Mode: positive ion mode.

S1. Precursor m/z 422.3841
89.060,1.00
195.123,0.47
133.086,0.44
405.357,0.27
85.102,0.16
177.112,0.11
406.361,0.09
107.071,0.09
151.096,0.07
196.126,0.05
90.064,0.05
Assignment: Tentatively 2-[2-[2-(2-pentadecoxyethoxy)ethoxy]ethoxy]ethanol, CCCCCCCCCCCCCCCOCCOCCOCCOCCO or a related isomer (C23H48O5, [M+NH4]+). Retention 5.9 min.
Ranked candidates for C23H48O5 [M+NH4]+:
  2-[2-[2-(2-pentadecoxyethoxy)ethoxy]ethoxy]ethanol, CCCCCCCCCCCCCCCOCCOCCOCCOCCO, p=53%
  none of these, p=47%
Peak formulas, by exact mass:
  m/z 85.102 C6H13+
  m/z 107.071 C4H11O3+
  m/z 151.096 C6H15O4+
  m/z 195.123 C8H19O5+
  m/z 405.357 C23H49O5+ (loss of NH3)

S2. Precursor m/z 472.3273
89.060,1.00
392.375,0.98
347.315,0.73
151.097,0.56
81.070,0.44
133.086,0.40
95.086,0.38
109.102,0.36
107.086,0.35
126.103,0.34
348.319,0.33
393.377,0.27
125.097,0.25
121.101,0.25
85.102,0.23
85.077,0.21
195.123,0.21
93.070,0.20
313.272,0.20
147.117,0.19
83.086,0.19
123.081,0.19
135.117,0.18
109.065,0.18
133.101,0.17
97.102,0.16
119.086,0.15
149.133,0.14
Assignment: Small ions: 149.133 C11H17+, 147.117 C11H15+, 135.117 C10H15+, 133.101 C10H13+, 126.103 C6H12N3+, 125.097 C8H13O+, 123.081 C8H11O+, 121.101 C9H13+, 119.086 C9H11+, 109.102 C8H13+, 109.065 C7H9O+, 107.086 C8H11+, 97.102 C7H13+, 95.086 C7H11+, 93.070 C7H9+, 89.060 C4H9O2+, 85.102 C6H13+, 85.077 C4H9N2+, 83.086 C6H11+, 81.070 C6H9+. Possible markers: 89.060 (polyethylene glycol unit). Retention 5.9 min.

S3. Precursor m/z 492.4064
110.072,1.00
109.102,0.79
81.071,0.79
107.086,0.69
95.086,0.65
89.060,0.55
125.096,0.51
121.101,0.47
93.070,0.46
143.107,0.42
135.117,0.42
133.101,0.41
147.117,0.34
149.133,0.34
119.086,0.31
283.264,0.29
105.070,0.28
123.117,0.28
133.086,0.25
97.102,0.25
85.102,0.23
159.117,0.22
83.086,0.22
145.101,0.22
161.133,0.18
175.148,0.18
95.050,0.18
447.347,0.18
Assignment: Ion C30H54NO4+, likely [M+NH4]+ of C30H50O4; structure open. Likely class: Prenol lipids. Retention 5.8 min.
Ranked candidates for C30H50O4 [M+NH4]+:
  eichlerianic acid, C=C(C)C1CCC2(C)C(CCC3C(C4(C)CCC(C(C)(C)O)O4)CCC32C)C1(C)CCC(=O)O, p=34%
  CC(C)=CCCC(C)=CCCC(C)=CCCC=C(C)CC=CC1(C)CCC(C(C)(C)OO)OO1, p=5%
  C=C(C)C(=O)CCC(C)(O)C1CCC2(C)C1C(O)CC1C3(C)CCC(O)C(C)(C)C3CCC12C, p=5%
  none of these, p=56%
Peak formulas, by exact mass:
  m/z 81.071 C6H9+
  m/z 83.086 C6H11+
  m/z 85.102 C6H13+
  m/z 93.070 C7H9+
  m/z 95.050 C6H7O+
  m/z 95.086 C7H11+
  m/z 97.102 C7H13+
  m/z 105.070 C8H9+
  m/z 107.086 C8H11+
  m/z 109.102 C8H13+
  m/z 119.086 C9H11+
  m/z 121.101 C9H13+
  m/z 123.117 C9H15+
  m/z 125.096 C8H13O+
  m/z 133.101 C10H13+
  m/z 135.117 C10H15+
  m/z 143.107 C8H15O2+
  m/z 145.101 C11H13+
  m/z 147.117 C11H15+
  m/z 149.133 C11H17+
  m/z 159.117 C12H15+
  m/z 161.133 C12H17+
  m/z 175.148 C13H19+
  m/z 283.264 C18H35O2+
  m/z 447.347 C28H47O4+ (loss of C2H7N)

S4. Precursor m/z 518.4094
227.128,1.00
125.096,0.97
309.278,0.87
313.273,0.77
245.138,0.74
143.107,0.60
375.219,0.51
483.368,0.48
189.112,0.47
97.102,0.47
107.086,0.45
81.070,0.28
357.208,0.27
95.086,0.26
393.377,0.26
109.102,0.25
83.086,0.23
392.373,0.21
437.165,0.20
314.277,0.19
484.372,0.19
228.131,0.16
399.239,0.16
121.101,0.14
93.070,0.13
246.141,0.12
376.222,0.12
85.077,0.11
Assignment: Small ions: 121.101 C9H13+, 109.102 C8H13+, 107.086 C8H11+, 97.102 C7H13+, 95.086 C7H11+, 93.070 C7H9+, 85.077 C4H9N2+, 83.086 C6H11+, 81.070 C6H9+. Retention 5.9 min.

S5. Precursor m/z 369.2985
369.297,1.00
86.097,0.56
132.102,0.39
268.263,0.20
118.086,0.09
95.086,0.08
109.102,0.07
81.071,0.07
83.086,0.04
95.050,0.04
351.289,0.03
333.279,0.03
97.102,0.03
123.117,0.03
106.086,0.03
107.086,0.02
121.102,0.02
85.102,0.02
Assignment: Small ions: 123.117 C9H15+, 118.086 C5H12NO2+, 109.102 C8H13+, 106.086 C4H12NO2+, 97.102 C7H13+, 95.086 C7H11+, 95.050 C6H7O+, 86.097 C5H12N+, 83.086 C6H11+, 81.071 C6H9+. Possible markers: 86.097 (leucine or isoleucine immonium). Retention 5.8 min.

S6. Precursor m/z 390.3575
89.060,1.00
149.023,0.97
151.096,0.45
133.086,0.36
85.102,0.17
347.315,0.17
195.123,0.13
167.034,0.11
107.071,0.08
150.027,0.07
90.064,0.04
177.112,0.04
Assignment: Best ion formula, uncertain: C22H48NO4+. Retention 5.9 min.
Peak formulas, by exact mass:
  m/z 85.102 C6H13+
  m/z 107.071 C4H11O3+
  m/z 151.096 C6H15O4+
  m/z 347.315 C20H43O4+ (loss of C2H5N)

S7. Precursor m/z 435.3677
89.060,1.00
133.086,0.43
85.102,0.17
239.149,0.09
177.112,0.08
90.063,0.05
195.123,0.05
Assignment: Tentatively CCCCCCCCCCCCCCOCCOCCOCCOCCOCCO or a related isomer (C24H50O6, [M+H]+). Likely class: Organooxygen compounds. Retention 5.8 min.
Ranked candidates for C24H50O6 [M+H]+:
  CCCCCCCCCCCCCCOCCOCCOCCOCCOCCO, p=57%
  none of these, p=43%
Peak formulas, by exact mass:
  m/z 85.102 C6H13+
  m/z 195.123 C8H19O5+
  m/z 239.149 C10H23O6+ (loss of C14H28)

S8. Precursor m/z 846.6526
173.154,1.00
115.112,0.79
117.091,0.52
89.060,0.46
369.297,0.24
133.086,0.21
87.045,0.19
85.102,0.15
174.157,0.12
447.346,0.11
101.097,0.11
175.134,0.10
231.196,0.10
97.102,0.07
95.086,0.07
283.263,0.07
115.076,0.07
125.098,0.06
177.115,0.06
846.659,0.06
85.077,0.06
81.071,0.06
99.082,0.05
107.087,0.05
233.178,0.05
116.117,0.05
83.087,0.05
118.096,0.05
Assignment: Ion C43H92NO14+, likely [M+NH4]+ of C43H88O14; structure open. Retention 5.9 min.
Ranked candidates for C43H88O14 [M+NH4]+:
  CCCCOC(C)COC(C)COC(C)COC(C)COC(C)COC(C)COC(C)COC(C)COC(C)COC(C)COC(C)COC(C)COC(C)CO, p=5%
  CCCCOCC(C)OCC(C)OCC(C)OCC(C)OCC(C)OCC(C)OCC(C)OCC(C)OCC(C)OCC(C)OCC(C)OCC(C)OCC(C)O (in silico), p=4%
  CCCCOCCCOCCCOCCCOCCCOCCCOCCCOCCCOCCCOCCCOCCCOCCCOCCCOCCCO, p=3%
  none of these, p=88%
Peak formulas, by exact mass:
  m/z 85.102 C6H13+
  m/z 87.045 C4H7O2+
  m/z 89.060 C4H9O2+
  m/z 95.086 C7H11+
  m/z 97.102 C7H13+
  m/z 101.097 C6H13O+
  m/z 115.076 C6H11O2+
  m/z 115.112 C7H15O+
  m/z 117.091 C6H13O2+
  m/z 133.086 C6H13O3+
  m/z 173.154 C10H21O2+
  m/z 175.134 C9H19O3+
  m/z 231.196 C13H27O3+
  m/z 283.263 C18H35O2+
  m/z 447.346 C28H47O4+
  m/z 846.659 C43H92NO14+ (precursor)

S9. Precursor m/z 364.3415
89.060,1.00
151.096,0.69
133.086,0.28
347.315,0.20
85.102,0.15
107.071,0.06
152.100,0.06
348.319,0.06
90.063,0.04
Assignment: Tentatively 2-[2-(2-tetradecoxyethoxy)ethoxy]ethanol, CCCCCCCCCCCCCCOCCOCCOCCO or a related isomer (C20H42O4, [M+NH4]+). Likely class: Organooxygen compounds. Retention 5.8 min.
Ranked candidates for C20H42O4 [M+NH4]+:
  2-[2-(2-tetradecoxyethoxy)ethoxy]ethanol, CCCCCCCCCCCCCCOCCOCCOCCO, p=61%
  none of these, p=39%
Peak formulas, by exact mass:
  m/z 85.102 C6H13+
  m/z 107.071 C4H11O3+
  m/z 151.096 C6H15O4+
  m/z 347.315 C20H43O4+ (loss of NH3)

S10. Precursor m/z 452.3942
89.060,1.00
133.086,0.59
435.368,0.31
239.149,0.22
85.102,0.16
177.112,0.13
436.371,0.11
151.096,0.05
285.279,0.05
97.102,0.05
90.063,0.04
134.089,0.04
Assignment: Tentatively CCCCCCCCCCCCCCOCCOCCOCCOCCOCCO or a related isomer (C24H50O6, [M+NH4]+). Likely class: Organooxygen compounds. Retention 5.8 min.
Ranked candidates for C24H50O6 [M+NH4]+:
  CCCCCCCCCCCCCCOCCOCCOCCOCCOCCO, p=55%
  none of these, p=45%
Peak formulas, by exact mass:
  m/z 85.102 C6H13+
  m/z 97.102 C7H13+
  m/z 151.096 C6H15O4+
  m/z 239.149 C10H23O6+
  m/z 435.368 C24H51O6+ (loss of NH3)

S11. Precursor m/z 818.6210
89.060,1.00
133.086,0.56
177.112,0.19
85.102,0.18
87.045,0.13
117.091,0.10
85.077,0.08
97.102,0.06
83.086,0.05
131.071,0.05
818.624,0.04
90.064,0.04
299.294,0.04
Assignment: Ion C41H88NO14+, likely [M+NH4]+ of C41H84O14; structure open. Retention 5.8 min.
Ranked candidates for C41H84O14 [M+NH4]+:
  CCCCCCCCCCCCCCCOCCOCCOCCOCCOCCOCCOCCOCCOCCOCCOCCOCCOCCO, p=50%
  none of these, p=50%
Peak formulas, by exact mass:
  m/z 83.086 C6H11+
  m/z 85.102 C6H13+
  m/z 87.045 C4H7O2+
  m/z 89.060 C4H9O2+
  m/z 97.102 C7H13+
  m/z 117.091 C6H13O2+
  m/z 131.071 C6H11O3+
  m/z 133.086 C6H13O3+
  m/z 177.112 C8H17O4+
  m/z 299.294 C19H39O2+
  m/z 818.624 C41H88NO14+ (precursor)

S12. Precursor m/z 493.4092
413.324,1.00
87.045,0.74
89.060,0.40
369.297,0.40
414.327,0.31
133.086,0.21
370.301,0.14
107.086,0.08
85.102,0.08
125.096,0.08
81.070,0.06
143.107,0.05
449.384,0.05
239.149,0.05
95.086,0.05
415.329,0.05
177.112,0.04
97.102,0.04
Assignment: Best ion formula, uncertain: C27H57O7+. Retention 5.9 min.

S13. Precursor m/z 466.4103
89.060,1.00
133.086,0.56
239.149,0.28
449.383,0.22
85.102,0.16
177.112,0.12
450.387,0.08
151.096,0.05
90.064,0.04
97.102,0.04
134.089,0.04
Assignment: Tentatively CCCCCCCCCCCCCCCOCCOCCOCCOCCOCCO or a related isomer (C25H52O6, [M+NH4]+). Likely class: Organooxygen compounds. Retention 5.9 min.
Ranked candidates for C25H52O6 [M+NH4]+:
  CCCCCCCCCCCCCCCOCCOCCOCCOCCOCCO, p=54%
  none of these, p=46%
Peak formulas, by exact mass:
  m/z 85.102 C6H13+
  m/z 97.102 C7H13+
  m/z 151.096 C6H15O4+
  m/z 239.149 C10H23O6+
  m/z 449.383 C25H53O6+ (loss of NH3)

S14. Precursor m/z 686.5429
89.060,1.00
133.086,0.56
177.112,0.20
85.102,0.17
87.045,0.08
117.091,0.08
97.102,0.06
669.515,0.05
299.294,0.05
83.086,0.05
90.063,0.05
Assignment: Tentatively CCCCCCCCCCCCCCCOCCOCCOCCOCCOCCOCCOCCOCCOCCOCCO or a related isomer (C35H72O11, [M+NH4]+). Likely class: Organooxygen compounds. Retention 5.8 min.
Ranked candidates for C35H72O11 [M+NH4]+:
  CCCCCCCCCCCCCCCOCCOCCOCCOCCOCCOCCOCCOCCOCCOCCO, p=62%
  none of these, p=38%
Peak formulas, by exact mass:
  m/z 83.086 C6H11+
  m/z 85.102 C6H13+
  m/z 87.045 C4H7O2+
  m/z 89.060 C4H9O2+
  m/z 97.102 C7H13+
  m/z 117.091 C6H13O2+
  m/z 133.086 C6H13O3+
  m/z 177.112 C8H17O4+
  m/z 299.294 C19H39O2+
  m/z 669.515 C35H73O11+ (loss of NH3)

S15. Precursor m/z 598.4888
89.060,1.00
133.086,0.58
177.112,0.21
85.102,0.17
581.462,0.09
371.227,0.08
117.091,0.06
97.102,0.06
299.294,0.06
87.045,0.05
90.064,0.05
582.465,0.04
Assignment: Tentatively CCCCCCCCCCCCCCCOCCOCCOCCOCCOCCOCCOCCOCCO or a related isomer (C31H64O9, [M+NH4]+). Likely class: Organooxygen compounds. Retention 5.9 min.
Ranked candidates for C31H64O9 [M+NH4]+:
  CCCCCCCCCCCCCCCOCCOCCOCCOCCOCCOCCOCCOCCO, p=68%
  none of these, p=32%
Peak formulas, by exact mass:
  m/z 85.102 C6H13+
  m/z 87.045 C4H7O2+
  m/z 97.102 C7H13+
  m/z 117.091 C6H13O2+
  m/z 299.294 C19H39O2+
  m/z 371.227 C16H35O9+
  m/z 581.462 C31H65O9+ (loss of NH3)

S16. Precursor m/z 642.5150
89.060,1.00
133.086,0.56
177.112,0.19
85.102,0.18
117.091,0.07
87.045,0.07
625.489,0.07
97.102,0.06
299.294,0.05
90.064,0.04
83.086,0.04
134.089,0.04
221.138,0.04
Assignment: Tentatively CCCCCCCCCCCCCCCOCCOCCOCCOCCOCCOCCOCCOCCOCCO or a related isomer (C33H68O10, [M+NH4]+). Likely class: Organooxygen compounds. Retention 5.9 min.
Ranked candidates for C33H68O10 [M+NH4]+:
  CCCCCCCCCCCCCCCOCCOCCOCCOCCOCCOCCOCCOCCOCCO, p=52%
  none of these, p=48%
Peak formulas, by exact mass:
  m/z 83.086 C6H11+
  m/z 85.102 C6H13+
  m/z 87.045 C4H7O2+
  m/z 89.060 C4H9O2+
  m/z 97.102 C7H13+
  m/z 117.091 C6H13O2+
  m/z 133.086 C6H13O3+
  m/z 177.112 C8H17O4+
  m/z 221.138 C10H21O5+
  m/z 299.294 C19H39O2+
  m/z 625.489 C33H69O10+ (loss of NH3)

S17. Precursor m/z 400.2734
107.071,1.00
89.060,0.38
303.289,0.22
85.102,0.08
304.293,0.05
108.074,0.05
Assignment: Tentatively 2-(2-tetradecoxyethoxy)ethyl hydrogen sulfate, CCCCCCCCCCCCCCOCCOCCOS(=O)(=O)O or a related isomer (C18H38O6S, [M+NH4]+). Likely class: Organic sulfuric acids and derivatives. Retention 5.8 min.
Ranked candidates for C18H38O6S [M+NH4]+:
  2-(2-tetradecoxyethoxy)ethyl hydrogen sulfate, CCCCCCCCCCCCCCOCCOCCOS(=O)(=O)O, p=61%
  none of these, p=39%
Peak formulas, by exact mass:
  m/z 85.102 C6H13+
  m/z 89.060 C4H9O2+
  m/z 107.071 C4H11O3+
  m/z 303.289 C18H39O3+ (loss of H3NO3S)

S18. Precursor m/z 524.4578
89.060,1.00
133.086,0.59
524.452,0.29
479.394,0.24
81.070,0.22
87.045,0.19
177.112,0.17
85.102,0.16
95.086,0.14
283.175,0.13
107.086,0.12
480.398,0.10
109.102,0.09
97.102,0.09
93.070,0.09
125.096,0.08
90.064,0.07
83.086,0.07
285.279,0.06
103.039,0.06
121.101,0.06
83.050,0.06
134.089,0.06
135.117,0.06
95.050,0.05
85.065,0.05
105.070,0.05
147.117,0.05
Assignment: Small ions: 147.117 C11H15+, 135.117 C10H15+, 121.101 C9H13+, 109.102 C8H13+, 107.086 C8H11+, 105.070 C8H9+, 103.039 C4H7O3+, 97.102 C7H13+, 95.086 C7H11+, 95.050 C6H7O+, 93.070 C7H9+, 89.060 C4H9O2+, 87.045 C4H7O2+, 85.102 C6H13+, 85.065 C5H9O+, 83.086 C6H11+, 83.050 C5H7O+, 81.070 C6H9+. Possible markers: 89.060 (polyethylene glycol unit). Retention 5.8 min.

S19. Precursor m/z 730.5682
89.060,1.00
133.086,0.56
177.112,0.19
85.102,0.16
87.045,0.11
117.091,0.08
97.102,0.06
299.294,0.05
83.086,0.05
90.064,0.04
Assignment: Tentatively CCCCCCCCCCCCCCCOCCOCCOCCOCCOCCOCCOCCOCCOCCOCCOCCO or a related isomer (C37H76O12, [M+NH4]+). Retention 5.9 min.
Ranked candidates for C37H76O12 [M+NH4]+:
  CCCCCCCCCCCCCCCOCCOCCOCCOCCOCCOCCOCCOCCOCCOCCOCCO, p=41%
  none of these, p=59%
Peak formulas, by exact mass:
  m/z 83.086 C6H11+
  m/z 85.102 C6H13+
  m/z 87.045 C4H7O2+
  m/z 89.060 C4H9O2+
  m/z 97.102 C7H13+
  m/z 117.091 C6H13O2+
  m/z 133.086 C6H13O3+
  m/z 177.112 C8H17O4+
  m/z 299.294 C19H39O2+

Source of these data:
Listed for the study as a whole: Homo sapiens, environmental samples
Mass spectrometer: Orbitrap (Q-Exactive)
Study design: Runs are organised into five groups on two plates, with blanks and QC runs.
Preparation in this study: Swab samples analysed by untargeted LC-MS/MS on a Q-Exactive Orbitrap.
Material: swab
